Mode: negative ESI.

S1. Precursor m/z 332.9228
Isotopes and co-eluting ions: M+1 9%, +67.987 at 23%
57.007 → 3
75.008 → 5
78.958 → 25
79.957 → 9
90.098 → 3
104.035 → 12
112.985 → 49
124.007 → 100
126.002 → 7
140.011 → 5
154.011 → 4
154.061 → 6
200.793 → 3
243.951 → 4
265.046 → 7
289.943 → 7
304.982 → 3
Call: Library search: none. No confident formula. tR 0.7 min. Energy setting: 35.

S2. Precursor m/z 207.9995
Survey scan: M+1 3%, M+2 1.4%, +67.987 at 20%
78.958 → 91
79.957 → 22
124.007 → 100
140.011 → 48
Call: The ion is C3H8NNaO6P-. This ion alone may not settle the call. tR 0.7 min. Energy setting: 35.
Peak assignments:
- 78.958 = O3P- loss of C3H8NNaO3
- 140.011 = C2H7NO4P- loss of CHNaO2

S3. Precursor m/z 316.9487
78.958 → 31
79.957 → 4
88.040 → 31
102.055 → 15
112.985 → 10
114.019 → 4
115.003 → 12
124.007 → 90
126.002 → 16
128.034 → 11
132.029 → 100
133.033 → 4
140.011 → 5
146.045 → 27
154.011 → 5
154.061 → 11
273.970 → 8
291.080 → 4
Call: Reads as inorganic or metal-containing ion. This scan alone may not settle the call. The spectrum may be mixed. tR 0.7 min. Energy setting: 35.

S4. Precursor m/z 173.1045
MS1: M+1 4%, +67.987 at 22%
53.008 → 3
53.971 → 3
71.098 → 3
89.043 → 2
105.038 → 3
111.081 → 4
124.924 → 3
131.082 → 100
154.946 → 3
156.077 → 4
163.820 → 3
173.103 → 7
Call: [M-H]- of C6H14N4O2; a weak lead is Arginine, NC(N)=NCCCC(N)C(=O)O or something close to it. Class: Carboxylic acids and derivatives. This scan alone may not settle the call. tR 0.7 min. Energy setting: 35.
Peak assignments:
- 131.082 = C5H11N2O2- loss of CH2N2
- 173.103 = C6H13N4O2- precursor
Possible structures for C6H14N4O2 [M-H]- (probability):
- Arginine, NC(N)=NCCCC(N)C(=O)O, p=0.37
- something else, p=0.63

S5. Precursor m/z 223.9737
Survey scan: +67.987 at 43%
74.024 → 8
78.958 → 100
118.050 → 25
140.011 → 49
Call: Reads as inorganic or metal-containing ion. This scan alone may not settle the call. tR 0.7 min. Energy setting: 35.

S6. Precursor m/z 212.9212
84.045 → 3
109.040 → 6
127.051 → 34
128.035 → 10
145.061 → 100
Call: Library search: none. No confident formula. The spectrum may be mixed. tR 0.7 min. Energy setting: 35.

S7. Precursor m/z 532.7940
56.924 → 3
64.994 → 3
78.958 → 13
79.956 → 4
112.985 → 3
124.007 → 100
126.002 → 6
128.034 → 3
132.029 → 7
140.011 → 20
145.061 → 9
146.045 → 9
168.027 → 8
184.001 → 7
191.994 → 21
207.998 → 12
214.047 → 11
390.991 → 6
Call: Reads as inorganic or metal-containing ion. This scan alone may not settle the call. tR 0.7 min. Energy setting: 35.

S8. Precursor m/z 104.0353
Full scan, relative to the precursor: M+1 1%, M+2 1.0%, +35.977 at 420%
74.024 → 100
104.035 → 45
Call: Likely SERINE, NC(CO)C(=O)O (C3H7NO3, [M-H]-). Class: Carboxylic acids and derivatives. This scan alone may not settle the call. tR 0.7 min. Energy setting: 35.
Peak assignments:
- 74.024 = C2H4NO2- glycinate
- 104.035 = C3H6NO3- precursor
Possible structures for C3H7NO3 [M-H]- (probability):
- SERINE, NC(CO)C(=O)O, p=0.85
- something else, p=0.15

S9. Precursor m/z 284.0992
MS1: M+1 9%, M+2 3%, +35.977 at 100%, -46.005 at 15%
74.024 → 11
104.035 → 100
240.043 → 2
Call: Ion formula probably C9H18NO9-. tR 0.7 min. Energy setting: 35.
Peak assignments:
- 74.024 = C2H4NO2-
- 104.035 = C3H6NO3- loss of C6H12O6

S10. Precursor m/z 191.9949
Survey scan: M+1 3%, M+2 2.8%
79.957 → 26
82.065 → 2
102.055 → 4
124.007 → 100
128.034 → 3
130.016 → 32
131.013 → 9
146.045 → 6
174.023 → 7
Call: Likely Taurine, NCCS(=O)(=O)O (C2H7NO3S, [M-H+HCOONa]-). This ion alone may not settle the call. tR 0.7 min. Energy setting: 35.
Peak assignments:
- 124.007 = C2H6NO3S- taurine

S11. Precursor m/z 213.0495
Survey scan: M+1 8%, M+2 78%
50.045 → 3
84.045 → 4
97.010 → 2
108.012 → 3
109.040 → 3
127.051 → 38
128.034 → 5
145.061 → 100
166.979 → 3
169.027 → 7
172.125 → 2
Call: Likely Glutamine, NC(=O)CCC(N)C(=O)O (C5H10N2O3, [M-H+HCOONa]-). Class: Carboxylic acids and derivatives. This ion alone may not settle the call. tR 0.7 min. Energy setting: 35.
Peak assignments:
- 84.045 = C4H6NO- loss of C2H4NNaO4
- 127.051 = C5H7N2O2- loss of CH3NaO3
- 128.034 = C5H6NO3- loss of CH4NNaO2
- 145.061 = C5H9N2O3- loss of CHNaO2

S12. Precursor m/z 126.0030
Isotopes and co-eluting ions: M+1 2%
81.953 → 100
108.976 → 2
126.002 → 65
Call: Reads as inorganic or metal-containing ion. tR 0.7 min. Energy setting: 35.

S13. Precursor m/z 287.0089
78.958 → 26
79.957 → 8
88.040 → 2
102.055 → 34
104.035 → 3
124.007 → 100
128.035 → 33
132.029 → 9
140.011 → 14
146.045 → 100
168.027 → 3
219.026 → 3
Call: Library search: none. No confident formula. The spectrum may be mixed. tR 0.7 min. Energy setting: 35.

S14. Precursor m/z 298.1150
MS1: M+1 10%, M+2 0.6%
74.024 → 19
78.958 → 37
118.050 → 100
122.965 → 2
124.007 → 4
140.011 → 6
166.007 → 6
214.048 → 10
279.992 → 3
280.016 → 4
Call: The ion is C10H20NO9-. This scan alone may not settle the call. tR 0.7 min. Energy setting: 35.
Peak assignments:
- 74.024 = C2H4NO2-
- 118.050 = C4H8NO3- loss of C6H12O6
- 214.048 = C9H10O6-•
Possible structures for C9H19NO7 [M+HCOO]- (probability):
- CC(O)C(N)C(=O)OCC(O)C(O)C(O)CO (in silico), p=0.14
- something else, p=0.86

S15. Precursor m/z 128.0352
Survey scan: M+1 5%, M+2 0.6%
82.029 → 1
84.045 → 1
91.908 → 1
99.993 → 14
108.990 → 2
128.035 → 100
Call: Ion formula probably C5H6NO3-. tR 0.7 min. Energy setting: 35.

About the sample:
Sample origin: Homo sapiens
Acquired on: Thermo Fusion Tribrid Orbitrap
Preparation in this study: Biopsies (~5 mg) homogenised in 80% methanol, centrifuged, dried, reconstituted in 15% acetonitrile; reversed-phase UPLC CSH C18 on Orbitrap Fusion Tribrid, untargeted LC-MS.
Material: colon biopsy
Clinical group: non-IBD control
Treatment: none (non-IBD control)
Sample metadata: chromatography: Reversed phase; ACQUITY UPLC CSH C18 (100 x 1 mm, 1.7 um); factor: Control
Project: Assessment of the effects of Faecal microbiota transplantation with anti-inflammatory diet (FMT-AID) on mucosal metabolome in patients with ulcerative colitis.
